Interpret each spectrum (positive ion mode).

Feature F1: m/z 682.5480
55.055 [0.063] "C4H7+"
57.070 [0.120] "C4H9+"
67.055 [0.044] "C5H7+"
69.070 [0.177] "C5H9+"
71.086 [0.079] "C5H11+"
73.065 [0.057] "C4H9O+"
81.070 [0.096] "C6H9+"
83.086 [0.202] "C6H11+"
85.101 [0.053] "C6H13+"
87.044 [0.072] "C4H7O2+"
89.060 [1.000]
95.086 [0.106] "C7H11+"
97.101 [0.247] "C7H13+"
107.070 [0.022]
109.101 [0.074] "C8H13+"
111.117 [0.135] "C8H15+"
117.091 [0.062] "C6H13O2+"
123.117 [0.037]
125.133 [0.045] "C9H17+"
131.070 [0.022]
133.086 [0.569]
177.112 [0.162]
221.139 [0.025]
311.294 [0.023]
339.326 [0.020]
447.348 [0.033]
496.270 [0.020]
ID: Tentatively CCCCCCCCC=CCCCCCCCCOCCOCCOCCOCCOCCOCCOCCOCCOCCO or a related isomer (C36H72O10, [M+NH4]+). Class: Organooxygen compounds. Retention time: 5.9 min.
Candidates for C36H72O10 [M+NH4]+, with the chance of each: 58% CCCCCCCCC=CCCCCCCCCOCCOCCOCCOCCOCCOCCOCCOCCOCCO; 42% none of these

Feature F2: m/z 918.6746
57.070 [0.095] "C4H9+"
59.050 [0.035]
69.070 [0.021]
71.086 [0.094] "C5H11+"
73.065 [0.023]
85.101 [0.063] "C6H13+"
87.044 [0.056] "C4H7O2+"
89.060 [0.339] "C4H9O2+"
97.101 [0.022]
133.086 [0.157]
177.112 [0.041] "C8H17O4+"
311.294 [1.000] "C20H39O2+"
312.297 [0.059]
ID: Tentatively CCCCCCCCCCCCCCCCCC(=O)OCCOCCOCCOCCOCCOCCOCCOCCOCCOCCOCCOCCOCCOCCO or a related isomer (C46H92O16, [M+NH4]+). Class: Fatty Acyls. Retention time: 6.0 min.
Candidates for C46H92O16 [M+NH4]+, with the chance of each: 70% CCCCCCCCCCCCCCCCCC(=O)OCCOCCOCCOCCOCCOCCOCCOCCOCCOCCOCCOCCOCCOCCO; 30% none of these

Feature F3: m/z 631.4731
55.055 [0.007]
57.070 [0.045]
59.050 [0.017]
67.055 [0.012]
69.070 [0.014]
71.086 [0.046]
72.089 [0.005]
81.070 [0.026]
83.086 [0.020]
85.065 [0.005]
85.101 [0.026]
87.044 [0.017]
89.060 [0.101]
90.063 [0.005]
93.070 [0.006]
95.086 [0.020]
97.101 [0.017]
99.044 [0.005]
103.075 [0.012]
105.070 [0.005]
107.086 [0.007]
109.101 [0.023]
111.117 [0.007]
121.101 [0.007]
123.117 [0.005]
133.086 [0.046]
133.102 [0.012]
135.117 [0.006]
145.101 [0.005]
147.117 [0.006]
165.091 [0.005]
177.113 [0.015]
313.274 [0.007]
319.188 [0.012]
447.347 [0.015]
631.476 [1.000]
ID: By mass alone: 147.117 C11H15+, 145.101 C11H13+, 135.117 C10H15+, 123.117 C9H15+, 111.117 C8H15+, 109.101 C8H13+, 107.086 C8H11+, 105.070 C8H9+, 103.075 C5H11O2+, 97.101 C7H13+, 95.086 C7H11+, 93.070 C7H9+, 89.060 C4H9O2+, 87.044 C4H7O2+, 85.101 C6H13+, 83.086 C6H11+, 81.070 C6H9+, 71.086 C5H11+, 69.070 C5H9+, 67.055 C5H7+, 59.050 C3H7O+, 57.070 C4H9+, 55.055 C4H7+. Possible markers: 89.060 (polyethylene glycol unit). Retention time: 6.0 min.

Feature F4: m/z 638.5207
55.055 [0.066] "C4H7+"
57.070 [0.130] "C4H9+"
59.050 [0.028]
67.055 [0.044] "C5H7+"
69.070 [0.183] "C5H9+"
71.086 [0.095] "C5H11+"
73.065 [0.053] "C4H9O+"
81.070 [0.091] "C6H9+"
83.086 [0.196] "C6H11+"
85.101 [0.067] "C6H13+"
87.044 [0.062] "C4H7O2+"
89.060 [1.000]
95.086 [0.100] "C7H11+"
97.101 [0.239] "C7H13+"
109.101 [0.070] "C8H13+"
111.117 [0.129] "C8H15+"
117.091 [0.048] "C6H13O2+"
123.117 [0.032]
125.133 [0.043] "C9H17+"
133.086 [0.528]
177.112 [0.153]
311.294 [0.030]
371.228 [0.028]
447.347 [0.031]
621.497 [0.021]
ID: Tentatively CCCCCCCCC=CCCCCCCCCOCCOCCOCCOCCOCCOCCOCCOCCO or a related isomer (C34H68O9, [M+NH4]+). Class: Organooxygen compounds. Retention time: 6.0 min.
Candidates for C34H68O9 [M+NH4]+, with the chance of each: 53% CCCCCCCCC=CCCCCCCCCOCCOCCOCCOCCOCCOCCOCCOCCO; 6% CCCCCCCCC=CCCCCCCCCC(O)COCCOCCOCCOCCOCCOCCOCCO; 41% none of these

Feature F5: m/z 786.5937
57.070 [0.020]
87.044 [0.022]
89.060 [0.223] "C4H9O2+"
133.086 [0.121]
177.112 [0.027]
311.294 [1.000] "C20H39O2+"
312.297 [0.068]
ID: Tentatively CCCCCCCCCCCCCCCCCC(=O)OCCOCCOCCOCCOCCOCCOCCOCCOCCOCCOCCO or a related isomer (C40H80O13, [M+NH4]+). Class: Fatty Acyls. Retention time: 6.0 min.
Candidates for C40H80O13 [M+NH4]+, with the chance of each: 68% CCCCCCCCCCCCCCCCCC(=O)OCCOCCOCCOCCOCCOCCOCCOCCOCCOCCOCCO; 32% none of these

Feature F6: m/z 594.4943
55.055 [0.053] "C4H7+"
57.070 [0.144] "C4H9+"
59.050 [0.037]
67.055 [0.042] "C5H7+"
69.070 [0.182] "C5H9+"
71.086 [0.099] "C5H11+"
73.065 [0.046] "C4H9O+"
81.070 [0.091] "C6H9+"
83.086 [0.193] "C6H11+"
85.101 [0.079] "C6H13+"
87.044 [0.042] "C4H7O2+"
89.060 [1.000]
95.086 [0.104] "C7H11+"
97.101 [0.236] "C7H13+"
107.071 [0.023]
109.101 [0.069] "C8H13+"
111.117 [0.133] "C8H15+"
117.091 [0.045] "C6H13O2+"
123.117 [0.037]
125.133 [0.047] "C9H17+"
133.086 [0.582]
177.112 [0.162]
221.139 [0.025]
239.149 [0.021]
311.294 [0.057] "C20H39O2+"
312.298 [0.022]
327.201 [0.066] "C14H31O8+"
339.327 [0.022]
447.347 [0.032]
577.469 [0.033]
ID: Tentatively CCCCCCCCC=CCCCCCCCCOCCOCCOCCOCCOCCOCCOCCO or a related isomer (C32H64O8, [M+NH4]+). Class: Organooxygen compounds. Retention time: 6.0 min.
Candidates for C32H64O8 [M+NH4]+, with the chance of each: 60% CCCCCCCCC=CCCCCCCCCOCCOCCOCCOCCOCCOCCOCCO; 40% none of these

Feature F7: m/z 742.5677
57.070 [0.023]
71.086 [0.023]
89.060 [0.186] "C4H9O2+"
133.086 [0.101]
177.112 [0.021]
311.294 [1.000] "C20H39O2+"
312.297 [0.080]
ID: Tentatively CCCCCCCCCCCCCCCCCC(=O)OCCOCCOCCOCCOCCOCCOCCOCCOCCOCCO or a related isomer (C38H76O12, [M+NH4]+). Class: Fatty Acyls. Retention time: 6.0 min.
Candidates for C38H76O12 [M+NH4]+, with the chance of each: 69% CCCCCCCCCCCCCCCCCC(=O)OCCOCCOCCOCCOCCOCCOCCOCCOCCOCCO; 31% none of these

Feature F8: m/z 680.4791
57.070 [0.234] "C4H9+"
59.050 [0.021]
71.086 [0.029]
81.070 [0.036]
87.044 [0.031]
89.060 [0.084]
93.070 [0.026]
95.086 [0.043] "C7H11+"
109.102 [0.024]
133.086 [0.042]
133.101 [0.021]
147.117 [0.030]
151.112 [0.022]
183.101 [0.021]
311.294 [0.282]
327.078 [0.132] "C18H16O4P+"
383.141 [0.382] "C22H24O4P+"
384.144 [0.034]
439.203 [0.601] "C26H32O4P+"
440.207 [0.052]
495.266 [1.000] "C30H40O4P+"
496.269 [0.090]
551.329 [0.530] "C34H48O4P+"
552.332 [0.052]
607.391 [0.509] "C38H56O4P+"
608.396 [0.052]
663.454 [0.249] "C42H64O4P+"
664.460 [0.033]
ID: Likely Tris(2,4-di-tert-butylphenyl)phosphate, CC(C)(C)c1ccc(OP(=O)(Oc2ccc(C(C)(C)C)cc2C(C)(C)C)Oc2ccc(C(C)(C)C)cc2C(C)(C)C)c(C(C)(C)C)c1 (C42H63O4P, [M+NH4]+). Class: Organic phosphoric acids and derivatives. Retention time: 6.0 min.
Candidates for C42H63O4P [M+NH4]+, with the chance of each: 84% Tris(2,4-di-tert-butylphenyl)phosphate, CC(C)(C)c1ccc(OP(=O)(Oc2ccc(C(C)(C)C)cc2C(C)(C)C)Oc2ccc(C(C)(C)C)cc2C(C)(C)C)c(C(C)(C)C)c1; 16% none of these

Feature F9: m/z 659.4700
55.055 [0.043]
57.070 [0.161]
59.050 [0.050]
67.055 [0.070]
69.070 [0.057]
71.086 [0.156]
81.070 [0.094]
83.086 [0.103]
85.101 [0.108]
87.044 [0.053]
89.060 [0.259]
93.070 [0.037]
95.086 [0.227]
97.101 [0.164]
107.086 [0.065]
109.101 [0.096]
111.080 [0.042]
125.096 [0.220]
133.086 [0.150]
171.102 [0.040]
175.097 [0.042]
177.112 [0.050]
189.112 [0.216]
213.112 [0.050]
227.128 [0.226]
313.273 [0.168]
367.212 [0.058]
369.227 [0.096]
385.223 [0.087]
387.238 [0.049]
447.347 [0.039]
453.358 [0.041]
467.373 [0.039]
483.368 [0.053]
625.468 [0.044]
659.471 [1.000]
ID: Candidate ion formulas, none certain: C36H67O10+ (97% of fragment height). By mass alone: 171.102 C9H15O3+, 111.080 C7H11O+, 109.101 C8H13+, 107.086 C8H11+, 97.101 C7H13+, 95.086 C7H11+, 93.070 C7H9+, 89.060 C4H9O2+, 87.044 C4H7O2+, 85.101 C6H13+, 83.086 C6H11+, 81.070 C6H9+, 71.086 C5H11+, 69.070 C5H9+, 67.055 C5H7+, 59.050 C3H7O+, 57.070 C4H9+, 55.055 C4H7+. Possible markers: 89.060 (polyethylene glycol unit). Retention time: 6.0 min.

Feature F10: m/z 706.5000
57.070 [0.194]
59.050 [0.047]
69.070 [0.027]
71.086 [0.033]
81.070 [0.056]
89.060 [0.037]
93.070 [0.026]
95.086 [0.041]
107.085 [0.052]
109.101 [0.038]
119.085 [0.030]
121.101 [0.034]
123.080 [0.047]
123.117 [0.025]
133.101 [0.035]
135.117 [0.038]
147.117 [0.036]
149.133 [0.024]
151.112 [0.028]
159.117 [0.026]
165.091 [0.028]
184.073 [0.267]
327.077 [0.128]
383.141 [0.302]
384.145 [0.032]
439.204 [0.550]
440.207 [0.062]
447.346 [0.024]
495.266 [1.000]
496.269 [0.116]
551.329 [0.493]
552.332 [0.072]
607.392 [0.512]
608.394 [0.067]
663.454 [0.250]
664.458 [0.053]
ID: By mass alone: 107.085 C8H11+, 81.070 C6H9+, 57.070 C4H9+. Retention time: 6.0 min.

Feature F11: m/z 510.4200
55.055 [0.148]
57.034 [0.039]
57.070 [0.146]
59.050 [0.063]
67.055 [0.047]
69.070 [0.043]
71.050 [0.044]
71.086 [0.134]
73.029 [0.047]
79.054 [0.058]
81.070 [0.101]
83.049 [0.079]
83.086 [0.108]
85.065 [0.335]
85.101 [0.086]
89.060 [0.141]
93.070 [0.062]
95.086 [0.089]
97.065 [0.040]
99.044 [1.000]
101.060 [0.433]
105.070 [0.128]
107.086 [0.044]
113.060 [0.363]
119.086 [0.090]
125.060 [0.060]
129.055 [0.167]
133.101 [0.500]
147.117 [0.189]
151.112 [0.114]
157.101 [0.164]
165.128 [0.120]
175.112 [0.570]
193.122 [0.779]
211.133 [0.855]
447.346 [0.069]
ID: By mass alone: 165.128 C11H17O+, 157.101 C12H13+, 151.112 C10H15O+, 147.117 C11H15+, 129.055 C6H9O3+, 125.060 C7H9O2+, 119.086 C9H11+, 113.060 C6H9O2+, 105.070 C8H9+, 101.060 C5H9O2+, 99.044 C5H7O2+, 95.086 C7H11+, 93.070 C7H9+, 89.060 C4H9O2+, 85.101 C6H13+, 85.065 C5H9O+, 83.086 C6H11+, 83.049 C5H7O+, 81.070 C6H9+, 79.054 C6H7+, 71.086 C5H11+, 59.050 C3H7O+, 57.070 C4H9+, 55.055 C4H7+. Retention time: 6.0 min.

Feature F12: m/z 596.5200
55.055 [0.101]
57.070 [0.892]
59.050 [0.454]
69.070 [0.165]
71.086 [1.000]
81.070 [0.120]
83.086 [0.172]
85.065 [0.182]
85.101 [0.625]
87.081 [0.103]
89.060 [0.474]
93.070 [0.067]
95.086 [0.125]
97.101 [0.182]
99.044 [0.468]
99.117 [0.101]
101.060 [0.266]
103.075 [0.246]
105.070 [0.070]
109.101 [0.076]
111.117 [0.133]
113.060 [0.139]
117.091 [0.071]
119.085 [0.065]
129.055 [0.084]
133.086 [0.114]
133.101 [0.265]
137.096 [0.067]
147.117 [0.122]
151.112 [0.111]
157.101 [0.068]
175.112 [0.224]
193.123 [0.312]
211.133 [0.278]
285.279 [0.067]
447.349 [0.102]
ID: By mass alone: 157.101 C12H13+, 147.117 C11H15+, 137.096 C9H13O+, 129.055 C6H9O3+, 119.085 C9H11+, 117.091 C6H13O2+, 113.060 C6H9O2+, 111.117 C8H15+, 109.101 C8H13+, 105.070 C8H9+, 103.075 C5H11O2+, 101.060 C5H9O2+, 99.117 C7H15+, 99.044 C5H7O2+, 97.101 C7H13+, 95.086 C7H11+, 93.070 C7H9+, 89.060 C4H9O2+, 87.081 C5H11O+, 85.101 C6H13+, 85.065 C5H9O+, 83.086 C6H11+, 81.070 C6H9+, 71.086 C5H11+, 69.070 C5H9+, 59.050 C3H7O+, 57.070 C4H9+, 55.055 C4H7+. Possible markers: 89.060 (polyethylene glycol unit). Retention time: 6.0 min.

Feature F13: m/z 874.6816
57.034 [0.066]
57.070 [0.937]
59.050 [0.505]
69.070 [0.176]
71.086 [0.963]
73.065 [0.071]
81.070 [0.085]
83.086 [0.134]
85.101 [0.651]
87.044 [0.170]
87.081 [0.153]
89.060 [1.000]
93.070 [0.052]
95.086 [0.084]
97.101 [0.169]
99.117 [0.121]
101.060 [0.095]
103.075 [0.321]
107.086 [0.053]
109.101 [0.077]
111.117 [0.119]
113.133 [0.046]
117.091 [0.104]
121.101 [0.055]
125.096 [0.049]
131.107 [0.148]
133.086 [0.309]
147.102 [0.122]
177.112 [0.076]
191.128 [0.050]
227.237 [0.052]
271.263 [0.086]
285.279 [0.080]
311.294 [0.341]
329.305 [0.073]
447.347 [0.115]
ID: By mass alone: 147.102 C7H15O3+, 131.107 C7H15O2+, 117.091 C6H13O2+, 111.117 C8H15+, 109.101 C8H13+, 107.086 C8H11+, 103.075 C5H11O2+, 101.060 C5H9O2+, 99.117 C7H15+, 97.101 C7H13+, 95.086 C7H11+, 93.070 C7H9+, 89.060 C4H9O2+, 87.081 C5H11O+, 87.044 C4H7O2+, 85.101 C6H13+, 83.086 C6H11+, 81.070 C6H9+, 73.065 C4H9O+, 71.086 C5H11+, 69.070 C5H9+, 59.050 C3H7O+, 57.070 C4H9+, 57.034 C3H5O+. Possible markers: 89.060 (polyethylene glycol unit). Retention time: 6.0 min.

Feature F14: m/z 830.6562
55.055 [0.087] "C4H7+"
57.070 [0.950] "C4H9+"
59.050 [0.470] "C3H7O+"
67.055 [0.095] "C5H7+"
69.070 [0.181] "C5H9+"
71.086 [0.915] "C5H11+"
73.065 [0.081] "C4H9O+"
81.070 [0.150] "C6H9+"
83.086 [0.178] "C6H11+"
85.101 [0.685] "C6H13+"
87.044 [0.170] "C4H7O2+"
87.081 [0.153] "C5H11O+"
89.060 [1.000] "C4H9O2+"
93.070 [0.058] "C7H9+"
95.086 [0.111] "C7H11+"
97.101 [0.266] "C7H13+"
99.117 [0.121] "C7H15+"
101.060 [0.088] "C5H9O2+"
103.075 [0.277] "C5H11O2+"
107.086 [0.085] "C8H11+"
109.101 [0.094] "C8H13+"
111.117 [0.111] "C8H15+"
113.133 [0.066] "C8H17+"
117.091 [0.081] "C6H13O2+"
125.096 [0.194]
131.107 [0.109] "C7H15O2+"
133.086 [0.219]
147.102 [0.123] "C7H15O3+"
189.112 [0.139] "C9H17O4+"
227.128 [0.260] "C12H19O4+"
271.263 [0.099] "C17H35O2+"
285.279 [0.086] "C18H37O2+"
311.294 [0.378] "C20H39O2+"
329.304 [0.065] "C20H41O3+"
447.347 [0.108] "C28H47O4+"
483.369 [0.095]
ID: Best ion formula, uncertain: C43H92NO13+. Retention time: 6.0 min.
Candidates for C43H88O13 [M+NH4]+, with the chance of each: 11% CCCCCCCCCCCCCOCC(C)OCC(C)OCC(C)OCC(C)OCC(C)OCC(C)OCCOCCOCCOCCOCCOCCO; 3% CCCCCCCCCCCCCCOCC(C)OCC(C)OCC(C)OCC(C)OCC(C)OCCOCCOCCOCCOCCOCCOCCO (in silico); 86% none of these

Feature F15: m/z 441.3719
59.050 [0.053] "C3H7O+"
69.070 [0.024] "C5H9+"
81.070 [0.043] "C6H9+"
83.086 [0.024] "C6H11+"
87.044 [0.309] "C4H7O2+"
88.048 [0.023]
95.086 [0.103] "C7H11+"
97.065 [0.020] "C6H9O+"
97.101 [0.021] "C7H13+"
105.070 [0.016] "C8H9+"
107.086 [0.043] "C8H11+"
109.101 [0.064] "C8H13+"
119.086 [0.034] "C9H11+"
121.101 [0.055]
123.117 [0.052] "C9H15+"
133.101 [0.031]
135.117 [0.052] "C10H15+"
137.132 [0.011]
139.039 [0.046]
145.101 [0.010]
147.117 [0.022] "C11H15+"
149.096 [0.034] "C10H13O+"
149.133 [0.033] "C11H17+"
159.117 [0.010]
161.133 [0.026] "C12H17+"
175.148 [0.020] "C13H19+"
177.164 [0.024] "C13H21+"
189.164 [0.031] "C14H21+"
191.180 [0.022] "C14H23+"
215.180 [0.022] "C16H23+"
233.190 [0.023] "C16H25O+"
235.169 [0.029] "C15H23O2+"
287.237 [0.036] "C20H31O+"
422.350 [0.023]
423.362 [0.027] "C30H47O+"
441.372 [1.000] "C30H49O2+ (precursor)"
ID: Likely 11-oxo-alpha-amyrin, CC1CCC2(C)CCC3(C)C(=CC(=O)C4C5(C)CCC(O)C(C)(C)C5CCC43C)C2C1C or a close isomer (C30H48O2, [M+H]+). Class: Prenol lipids. Retention time: 6.1 min.
Candidates for C30H48O2 [M+H]+, with the chance of each: 28% 11-oxo-beta-amyrin, CC1(C)CCC2(C)CCC3(C)C(=CC(=O)C4C5(C)CCC(O)C(C)(C)C5CCC43C)C2C1; 17% 11-oxo-alpha-amyrin, CC1CCC2(C)CCC3(C)C(=CC(=O)C4C5(C)CCC(O)C(C)(C)C5CCC43C)C2C1C; 55% none of these

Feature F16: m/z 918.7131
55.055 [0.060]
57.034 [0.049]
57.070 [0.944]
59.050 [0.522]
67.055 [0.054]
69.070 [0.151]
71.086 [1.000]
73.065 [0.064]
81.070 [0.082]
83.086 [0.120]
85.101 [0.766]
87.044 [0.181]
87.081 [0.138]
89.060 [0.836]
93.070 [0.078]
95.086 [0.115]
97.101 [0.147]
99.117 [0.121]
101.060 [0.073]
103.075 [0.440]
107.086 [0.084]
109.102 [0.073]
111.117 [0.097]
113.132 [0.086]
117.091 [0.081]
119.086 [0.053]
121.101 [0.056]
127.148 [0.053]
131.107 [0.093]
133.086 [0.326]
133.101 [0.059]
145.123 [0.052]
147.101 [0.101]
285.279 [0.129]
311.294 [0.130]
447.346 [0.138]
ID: By mass alone: 145.123 C8H17O2+, 131.107 C7H15O2+, 127.148 C9H19+, 119.086 C9H11+, 117.091 C6H13O2+, 113.132 C8H17+, 111.117 C8H15+, 109.102 C8H13+, 107.086 C8H11+, 103.075 C5H11O2+, 101.060 C5H9O2+, 99.117 C7H15+, 97.101 C7H13+, 95.086 C7H11+, 93.070 C7H9+, 89.060 C4H9O2+, 87.081 C5H11O+, 87.044 C4H7O2+, 85.101 C6H13+, 83.086 C6H11+, 81.070 C6H9+, 73.065 C4H9O+, 71.086 C5H11+, 69.070 C5H9+, 67.055 C5H7+, 59.050 C3H7O+, 57.070 C4H9+, 55.055 C4H7+. Possible markers: 89.060 (polyethylene glycol unit). Retention time: 6.1 min.

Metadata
Organism or sample type: Homo sapiens
Acquired on: Q Exactive
Preparation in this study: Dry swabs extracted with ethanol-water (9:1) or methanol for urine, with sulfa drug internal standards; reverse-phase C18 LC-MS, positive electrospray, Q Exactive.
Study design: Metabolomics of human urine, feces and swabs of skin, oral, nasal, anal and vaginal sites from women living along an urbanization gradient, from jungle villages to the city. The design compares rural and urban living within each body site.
Sample: extract: ethanol-water (9:1); clinical group: healthy; method: C18 positive ESI, Q Exactive; material: anal region
Project: Amerindians UrbanizationGradient
